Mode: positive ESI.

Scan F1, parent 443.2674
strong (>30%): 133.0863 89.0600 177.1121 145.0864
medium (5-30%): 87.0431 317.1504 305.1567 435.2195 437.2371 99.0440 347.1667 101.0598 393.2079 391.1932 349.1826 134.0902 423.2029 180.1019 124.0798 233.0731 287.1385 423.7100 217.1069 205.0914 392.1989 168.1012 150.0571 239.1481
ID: Low-mass fragments fit 145.0864 C7H13O3+, 133.0863 C6H13O3+, 101.0598 C5H9O2+, 89.0600 C4H9O2+. No formula scored well. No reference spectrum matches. Retention time: 219 s.

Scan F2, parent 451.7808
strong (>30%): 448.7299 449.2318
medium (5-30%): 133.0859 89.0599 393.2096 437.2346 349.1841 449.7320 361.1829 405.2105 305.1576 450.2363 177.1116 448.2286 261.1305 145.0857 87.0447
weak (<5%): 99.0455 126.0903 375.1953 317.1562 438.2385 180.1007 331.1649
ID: Low-mass fragments fit 89.0599 C4H9O2+, 87.0447 C4H7O2+. No formula scored well. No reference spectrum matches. Retention time: 220 s.

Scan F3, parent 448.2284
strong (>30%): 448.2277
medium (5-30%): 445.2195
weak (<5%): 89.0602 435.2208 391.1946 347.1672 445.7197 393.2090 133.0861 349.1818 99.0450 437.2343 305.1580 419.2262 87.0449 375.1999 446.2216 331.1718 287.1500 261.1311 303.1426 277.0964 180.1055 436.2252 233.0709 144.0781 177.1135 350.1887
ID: Low-mass fragments fit 99.0450 C5H7O2+, 89.0602 C4H9O2+, 87.0449 C4H7O2+. No formula scored well. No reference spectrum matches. Retention time: 220 s.

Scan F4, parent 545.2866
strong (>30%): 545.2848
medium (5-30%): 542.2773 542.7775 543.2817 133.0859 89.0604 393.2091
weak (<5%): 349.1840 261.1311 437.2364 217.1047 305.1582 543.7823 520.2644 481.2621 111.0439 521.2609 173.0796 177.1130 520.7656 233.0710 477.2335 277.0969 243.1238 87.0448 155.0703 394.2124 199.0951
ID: Low-mass fragments fit 89.0604 C4H9O2+, 87.0448 C4H7O2+. No formula scored well. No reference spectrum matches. Retention time: 221 s.

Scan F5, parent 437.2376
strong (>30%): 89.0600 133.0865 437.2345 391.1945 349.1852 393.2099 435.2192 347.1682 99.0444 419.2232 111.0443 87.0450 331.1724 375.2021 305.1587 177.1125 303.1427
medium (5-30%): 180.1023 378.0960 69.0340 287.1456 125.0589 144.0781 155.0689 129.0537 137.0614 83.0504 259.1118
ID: Low-mass fragments fit 133.0865 C6H13O3+, 111.0443 C6H7O2+, 99.0444 C5H7O2+, 89.0600 C4H9O2+, 87.0450 C4H7O2+, 69.0340 C4H5O+. Ranked ion formulas (unconfirmed): C18H38NaO10+ 0.41. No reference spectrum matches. Retention time: 221 s.

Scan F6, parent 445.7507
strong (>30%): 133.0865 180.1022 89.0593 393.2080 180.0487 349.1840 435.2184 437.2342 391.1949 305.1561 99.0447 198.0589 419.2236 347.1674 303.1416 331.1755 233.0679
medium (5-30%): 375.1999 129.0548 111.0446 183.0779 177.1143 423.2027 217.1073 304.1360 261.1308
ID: Low-mass fragments fit 133.0865 C6H13O3+, 111.0446 C6H7O2+, 99.0447 C5H7O2+, 89.0593 C4H9O2+. No formula scored well. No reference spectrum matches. Retention time: 221 s.

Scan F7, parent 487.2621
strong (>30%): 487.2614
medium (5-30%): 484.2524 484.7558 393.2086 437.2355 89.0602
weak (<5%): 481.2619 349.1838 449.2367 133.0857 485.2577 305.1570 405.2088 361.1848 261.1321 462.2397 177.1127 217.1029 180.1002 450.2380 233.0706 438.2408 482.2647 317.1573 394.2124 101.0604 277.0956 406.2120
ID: Low-mass fragments fit 101.0604 C5H9O2+, 89.0602 C4H9O2+. No formula scored well. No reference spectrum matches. Retention time: 222 s.

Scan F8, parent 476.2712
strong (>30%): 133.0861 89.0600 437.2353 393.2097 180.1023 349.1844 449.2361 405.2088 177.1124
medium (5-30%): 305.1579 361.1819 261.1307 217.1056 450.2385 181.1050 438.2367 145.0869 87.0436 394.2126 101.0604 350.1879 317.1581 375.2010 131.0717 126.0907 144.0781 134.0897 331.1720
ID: Low-mass fragments fit 145.0869 C7H13O3+, 101.0604 C5H9O2+, 89.0600 C4H9O2+. No formula scored well. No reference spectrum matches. Retention time: 222 s.

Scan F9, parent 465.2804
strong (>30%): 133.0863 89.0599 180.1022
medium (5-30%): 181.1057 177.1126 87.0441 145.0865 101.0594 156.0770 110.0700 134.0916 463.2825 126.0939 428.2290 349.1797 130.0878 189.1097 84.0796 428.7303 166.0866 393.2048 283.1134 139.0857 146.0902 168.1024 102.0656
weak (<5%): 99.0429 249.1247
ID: Low-mass fragments fit 156.0770 C6H10N3O2+, 145.0865 C7H13O3+, 133.0863 C6H13O3+, 89.0599 C4H9O2+, 87.0441 C4H7O2+. No formula scored well. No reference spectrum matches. Retention time: 222 s.

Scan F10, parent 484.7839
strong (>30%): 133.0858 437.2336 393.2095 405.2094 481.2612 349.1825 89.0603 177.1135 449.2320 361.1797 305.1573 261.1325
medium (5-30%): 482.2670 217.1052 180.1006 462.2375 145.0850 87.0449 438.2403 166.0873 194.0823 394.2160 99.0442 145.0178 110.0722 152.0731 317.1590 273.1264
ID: Low-mass fragments fit 166.0873 C9H12NO2+, 99.0442 C5H7O2+, 89.0603 C4H9O2+, 87.0449 C4H7O2+. No formula scored well. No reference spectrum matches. Retention time: 223 s.

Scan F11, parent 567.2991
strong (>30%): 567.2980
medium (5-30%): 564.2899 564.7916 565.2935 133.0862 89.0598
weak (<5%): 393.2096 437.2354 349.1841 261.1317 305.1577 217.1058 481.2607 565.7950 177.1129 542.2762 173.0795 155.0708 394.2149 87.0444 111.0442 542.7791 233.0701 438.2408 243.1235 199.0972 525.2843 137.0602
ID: Low-mass fragments fit 155.0708 C8H11O3+, 133.0862 C6H13O3+, 89.0598 C4H9O2+, 87.0444 C4H7O2+. No formula scored well. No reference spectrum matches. Retention time: 224 s.

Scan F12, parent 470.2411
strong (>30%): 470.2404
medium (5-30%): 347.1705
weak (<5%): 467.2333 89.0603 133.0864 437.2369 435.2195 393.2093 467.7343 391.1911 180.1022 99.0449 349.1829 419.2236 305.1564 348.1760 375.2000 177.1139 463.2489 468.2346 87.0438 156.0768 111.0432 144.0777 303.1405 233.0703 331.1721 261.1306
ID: Low-mass fragments fit 156.0768 C6H10N3O2+, 133.0864 C6H13O3+, 99.0449 C5H7O2+, 89.0603 C4H9O2+, 87.0438 C4H7O2+. No formula scored well. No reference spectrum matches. Retention time: 224 s.

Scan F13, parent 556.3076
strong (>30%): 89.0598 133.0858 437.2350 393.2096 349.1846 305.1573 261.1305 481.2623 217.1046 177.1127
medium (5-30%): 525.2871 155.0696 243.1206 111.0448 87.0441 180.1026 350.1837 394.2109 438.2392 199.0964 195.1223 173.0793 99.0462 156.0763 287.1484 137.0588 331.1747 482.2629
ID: Low-mass fragments fit 111.0448 C6H7O2+, 89.0598 C4H9O2+, 87.0441 C4H7O2+. No formula scored well. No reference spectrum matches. Retention time: 224 s.

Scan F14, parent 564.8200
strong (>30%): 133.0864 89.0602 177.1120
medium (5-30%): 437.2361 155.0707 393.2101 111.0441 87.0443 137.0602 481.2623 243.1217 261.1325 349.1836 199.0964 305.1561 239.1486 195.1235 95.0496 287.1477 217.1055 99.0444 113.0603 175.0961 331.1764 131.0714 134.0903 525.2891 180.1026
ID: Low-mass fragments fit 155.0707 C8H11O3+, 133.0864 C6H13O3+, 131.0714 C6H11O3+, 113.0603 C6H9O2+, 99.0444 C5H7O2+, 95.0496 C6H7O+, 89.0602 C4H9O2+, 87.0443 C4H7O2+. No formula scored well. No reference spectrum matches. Retention time: 225 s.

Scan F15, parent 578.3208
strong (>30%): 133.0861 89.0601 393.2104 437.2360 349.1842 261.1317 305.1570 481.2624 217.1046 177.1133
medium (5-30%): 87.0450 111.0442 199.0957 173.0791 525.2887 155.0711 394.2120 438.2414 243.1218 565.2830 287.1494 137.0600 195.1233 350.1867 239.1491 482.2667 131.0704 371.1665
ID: Low-mass fragments fit 155.0711 C8H11O3+, 111.0442 C6H7O2+, 89.0601 C4H9O2+, 87.0450 C4H7O2+. No formula scored well. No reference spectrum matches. Retention time: 226 s.

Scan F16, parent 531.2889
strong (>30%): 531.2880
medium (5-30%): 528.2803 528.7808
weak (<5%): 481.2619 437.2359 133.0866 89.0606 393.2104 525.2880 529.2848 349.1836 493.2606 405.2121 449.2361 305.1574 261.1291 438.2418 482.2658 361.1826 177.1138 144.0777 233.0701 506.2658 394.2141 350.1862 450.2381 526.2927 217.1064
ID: Low-mass fragments fit 133.0866 C6H13O3+, 89.0606 C4H9O2+. No formula scored well. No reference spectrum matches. Retention time: 227 s.

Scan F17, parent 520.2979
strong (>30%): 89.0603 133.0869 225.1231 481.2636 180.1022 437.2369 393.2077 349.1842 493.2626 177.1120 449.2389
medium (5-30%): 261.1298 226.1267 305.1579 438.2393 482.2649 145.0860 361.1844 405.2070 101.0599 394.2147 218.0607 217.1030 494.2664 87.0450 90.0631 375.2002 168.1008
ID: Low-mass fragments fit 133.0869 C6H13O3+, 101.0599 C5H9O2+, 89.0603 C4H9O2+, 87.0450 C4H7O2+. No formula scored well. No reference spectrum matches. Retention time: 228 s.

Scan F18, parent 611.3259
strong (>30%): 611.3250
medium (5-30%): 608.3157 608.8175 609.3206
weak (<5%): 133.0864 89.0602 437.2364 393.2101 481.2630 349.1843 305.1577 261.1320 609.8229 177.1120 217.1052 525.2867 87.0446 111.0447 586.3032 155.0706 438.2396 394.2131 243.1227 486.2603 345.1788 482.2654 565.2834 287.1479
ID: Low-mass fragments fit 155.0706 C8H11O3+, 133.0864 C6H13O3+, 111.0447 C6H7O2+, 89.0602 C4H9O2+, 87.0446 C4H7O2+. No formula scored well. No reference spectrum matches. Retention time: 228 s.

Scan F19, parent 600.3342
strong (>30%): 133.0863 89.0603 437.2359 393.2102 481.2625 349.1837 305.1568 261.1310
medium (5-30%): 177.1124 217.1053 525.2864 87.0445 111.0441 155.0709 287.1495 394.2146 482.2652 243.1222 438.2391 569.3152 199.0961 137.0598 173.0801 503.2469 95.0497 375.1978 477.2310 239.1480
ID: Low-mass fragments fit 155.0709 C8H11O3+, 133.0863 C6H13O3+, 95.0497 C6H7O+, 89.0603 C4H9O2+, 87.0445 C4H7O2+. No formula scored well. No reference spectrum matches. Retention time: 229 s.

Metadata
Organism or sample type: Homo sapiens
MS platform: maXis
Preparation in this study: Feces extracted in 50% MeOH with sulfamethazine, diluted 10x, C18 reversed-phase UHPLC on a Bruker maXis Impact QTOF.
This injection: material: feces; treatment: no buffer; extract: 50% methanol; clinical group: HIV infection with opioid and methamphetamine addiction; method: C18 RP-UHPLC, Bruker maXis Impact
Dataset: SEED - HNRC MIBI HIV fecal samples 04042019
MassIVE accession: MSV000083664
